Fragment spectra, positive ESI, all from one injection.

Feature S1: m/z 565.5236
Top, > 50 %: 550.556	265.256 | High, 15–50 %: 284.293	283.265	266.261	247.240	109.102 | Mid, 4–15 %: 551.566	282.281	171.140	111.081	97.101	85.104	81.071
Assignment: Low-mass fragments fit 109.102 C8H13+, 97.101 C7H13+, 81.071 C6H9+. Retention time: 9.9 min.

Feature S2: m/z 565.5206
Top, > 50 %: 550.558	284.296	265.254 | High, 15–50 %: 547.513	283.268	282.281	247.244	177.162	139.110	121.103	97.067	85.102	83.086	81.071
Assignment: Best ion formula, uncertain: C36H69O4+. Much of the strong signal is not assigned to this ion. Retention time: 9.9 min.

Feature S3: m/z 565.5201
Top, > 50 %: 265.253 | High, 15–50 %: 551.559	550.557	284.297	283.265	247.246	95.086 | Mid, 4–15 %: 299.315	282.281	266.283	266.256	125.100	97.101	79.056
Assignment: Ion formula C36H69O4+; adduct and structure open. Likely class: Fatty Acyls. A better scan would help confirm this. Confidence 0.98. Retention time: 10.0 min.
Fragment ions: 95.086 C7H11+; 97.101 C7H13+; 265.253 C18H33O+; 283.265 C18H35O2+

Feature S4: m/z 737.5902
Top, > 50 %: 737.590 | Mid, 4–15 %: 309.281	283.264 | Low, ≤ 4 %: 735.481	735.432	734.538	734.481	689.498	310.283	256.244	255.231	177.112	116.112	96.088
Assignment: Unassigned. Retention time: 10.0 min.

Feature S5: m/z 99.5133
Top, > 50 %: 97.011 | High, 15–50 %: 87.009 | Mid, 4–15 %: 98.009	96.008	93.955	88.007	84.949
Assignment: No annotation. Retention time: 10.2 min.

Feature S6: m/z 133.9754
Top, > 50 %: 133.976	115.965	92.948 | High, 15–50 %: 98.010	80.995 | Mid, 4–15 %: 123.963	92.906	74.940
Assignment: Reads as inorganic or metal-containing ion. Confidence 0.80. Retention time: 10.3 min.

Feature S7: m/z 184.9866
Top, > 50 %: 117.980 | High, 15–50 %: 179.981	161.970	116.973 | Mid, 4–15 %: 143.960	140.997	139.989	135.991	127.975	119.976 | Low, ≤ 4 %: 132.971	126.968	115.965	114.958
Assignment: Reads as inorganic or metal-containing ion. Confidence 0.80. Retention time: 10.3 min.

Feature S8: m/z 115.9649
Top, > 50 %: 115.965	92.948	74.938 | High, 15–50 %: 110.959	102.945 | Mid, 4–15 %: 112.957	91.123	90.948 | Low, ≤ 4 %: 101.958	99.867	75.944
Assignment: Reads as inorganic or metal-containing ion. Confidence 0.80. Retention time: 10.3 min.

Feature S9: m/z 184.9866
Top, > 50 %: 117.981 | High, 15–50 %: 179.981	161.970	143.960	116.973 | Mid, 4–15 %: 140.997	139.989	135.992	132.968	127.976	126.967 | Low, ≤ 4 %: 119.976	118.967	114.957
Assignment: Reads as inorganic or metal-containing ion. Confidence 0.80. Retention time: 10.3 min.

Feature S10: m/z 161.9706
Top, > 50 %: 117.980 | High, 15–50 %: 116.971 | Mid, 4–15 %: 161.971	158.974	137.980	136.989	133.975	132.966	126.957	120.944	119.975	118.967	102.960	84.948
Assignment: Reads as inorganic or metal-containing ion. Confidence 0.80. Retention time: 10.3 min.

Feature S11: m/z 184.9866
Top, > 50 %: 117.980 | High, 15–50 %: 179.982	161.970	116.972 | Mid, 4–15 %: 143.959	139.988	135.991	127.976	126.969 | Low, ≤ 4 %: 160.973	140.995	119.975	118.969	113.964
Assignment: Reads as inorganic or metal-containing ion. Confidence 0.80. Retention time: 10.3 min.

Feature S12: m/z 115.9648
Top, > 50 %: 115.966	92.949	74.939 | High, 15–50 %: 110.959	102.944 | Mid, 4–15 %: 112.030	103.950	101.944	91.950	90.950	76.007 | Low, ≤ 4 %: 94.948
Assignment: Reads as inorganic or metal-containing ion. Confidence 0.80. Retention time: 10.3 min.

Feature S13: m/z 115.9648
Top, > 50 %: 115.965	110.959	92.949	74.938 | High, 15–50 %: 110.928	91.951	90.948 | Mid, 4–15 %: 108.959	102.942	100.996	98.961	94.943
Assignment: Reads as inorganic or metal-containing ion. Confidence 0.80. Retention time: 10.3 min.

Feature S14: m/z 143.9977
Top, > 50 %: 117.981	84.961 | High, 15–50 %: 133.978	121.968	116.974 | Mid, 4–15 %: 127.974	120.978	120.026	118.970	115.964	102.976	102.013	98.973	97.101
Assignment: Reads as inorganic or metal-containing ion. Confidence 0.80. Retention time: 10.3 min.

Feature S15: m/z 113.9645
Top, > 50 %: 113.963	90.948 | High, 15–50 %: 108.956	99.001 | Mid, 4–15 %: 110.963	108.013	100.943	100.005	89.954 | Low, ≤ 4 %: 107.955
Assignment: Reads as iron adduct ion (FeC2H4NO+). A better scan would help confirm this. Confidence 0.94. Retention time: 10.4 min.

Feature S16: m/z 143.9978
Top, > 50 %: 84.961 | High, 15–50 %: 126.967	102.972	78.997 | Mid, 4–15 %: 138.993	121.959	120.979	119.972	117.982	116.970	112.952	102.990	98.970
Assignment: Reads as inorganic or metal-containing ion. Confidence 0.65. Retention time: 10.4 min.

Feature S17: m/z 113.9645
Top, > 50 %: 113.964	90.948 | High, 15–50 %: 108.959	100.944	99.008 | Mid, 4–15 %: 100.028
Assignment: Reads as inorganic or metal-containing ion. Confidence 0.80. Retention time: 10.4 min.

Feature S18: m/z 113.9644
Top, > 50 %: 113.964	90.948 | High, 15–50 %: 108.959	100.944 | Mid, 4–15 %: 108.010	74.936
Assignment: Reads as iron adduct ion (FeC2H4NO+). Confidence 0.96. Retention time: 10.4 min.

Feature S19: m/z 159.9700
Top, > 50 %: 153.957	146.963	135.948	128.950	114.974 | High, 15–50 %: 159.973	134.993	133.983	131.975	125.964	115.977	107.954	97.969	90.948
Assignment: Reads as inorganic or metal-containing ion. Confidence 0.80. Retention time: 10.4 min.

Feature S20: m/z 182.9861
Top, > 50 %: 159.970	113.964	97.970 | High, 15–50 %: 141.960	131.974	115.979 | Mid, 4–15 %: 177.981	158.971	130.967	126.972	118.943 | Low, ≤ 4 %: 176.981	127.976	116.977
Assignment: Reads as inorganic or metal-containing ion. Confidence 0.80. Retention time: 10.4 min.

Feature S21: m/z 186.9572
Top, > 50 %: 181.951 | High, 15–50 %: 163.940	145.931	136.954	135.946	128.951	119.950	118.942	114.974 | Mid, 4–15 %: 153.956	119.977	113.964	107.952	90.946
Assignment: Reads as inorganic or metal-containing ion. Confidence 0.80. Retention time: 10.4 min.

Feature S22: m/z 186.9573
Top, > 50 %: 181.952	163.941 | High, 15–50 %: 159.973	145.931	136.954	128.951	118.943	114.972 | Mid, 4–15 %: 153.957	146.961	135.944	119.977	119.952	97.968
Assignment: Reads as inorganic or metal-containing ion. Confidence 0.80. Retention time: 10.4 min.

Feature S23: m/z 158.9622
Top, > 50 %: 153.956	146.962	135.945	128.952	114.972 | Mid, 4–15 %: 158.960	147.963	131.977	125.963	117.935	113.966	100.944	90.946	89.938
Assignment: Reads as inorganic or metal-containing ion. Confidence 0.80. Retention time: 10.4 min.

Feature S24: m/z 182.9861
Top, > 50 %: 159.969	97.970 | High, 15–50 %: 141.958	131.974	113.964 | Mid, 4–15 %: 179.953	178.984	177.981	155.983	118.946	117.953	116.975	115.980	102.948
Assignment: Reads as inorganic or metal-containing ion. Confidence 0.80. Retention time: 10.4 min.

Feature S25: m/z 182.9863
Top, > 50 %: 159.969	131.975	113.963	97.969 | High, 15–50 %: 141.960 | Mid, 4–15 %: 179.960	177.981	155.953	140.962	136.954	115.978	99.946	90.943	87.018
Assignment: Reads as inorganic or metal-containing ion. Confidence 0.80. Retention time: 10.4 min.

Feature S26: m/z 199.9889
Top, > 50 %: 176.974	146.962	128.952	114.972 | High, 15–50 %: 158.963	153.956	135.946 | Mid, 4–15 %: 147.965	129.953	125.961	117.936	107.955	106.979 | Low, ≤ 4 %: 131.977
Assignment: Reads as inorganic or metal-containing ion. Confidence 0.80. Retention time: 10.4 min.

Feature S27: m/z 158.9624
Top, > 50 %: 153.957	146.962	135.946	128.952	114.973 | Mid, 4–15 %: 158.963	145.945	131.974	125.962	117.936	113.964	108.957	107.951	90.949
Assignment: Reads as inorganic or metal-containing ion. Confidence 0.80. Retention time: 10.4 min.

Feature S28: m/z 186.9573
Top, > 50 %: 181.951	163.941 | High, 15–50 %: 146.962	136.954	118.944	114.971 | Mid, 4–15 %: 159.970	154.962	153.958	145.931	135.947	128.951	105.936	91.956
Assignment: Reads as inorganic or metal-containing ion. Confidence 0.80. Retention time: 10.4 min.

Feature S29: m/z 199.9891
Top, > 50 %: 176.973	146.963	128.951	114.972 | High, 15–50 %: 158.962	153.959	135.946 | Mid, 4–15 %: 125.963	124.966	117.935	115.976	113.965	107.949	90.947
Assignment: Reads as inorganic or metal-containing ion. Confidence 0.80. Retention time: 10.5 min.

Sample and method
Organism: Homo sapiens
Acquired on: maXis
Material: feces (swab extract)
Extract: 90% ethanol-water
Title: AMG Veg 500 09222016
Keywords: fecal, American Gut, plant eaters
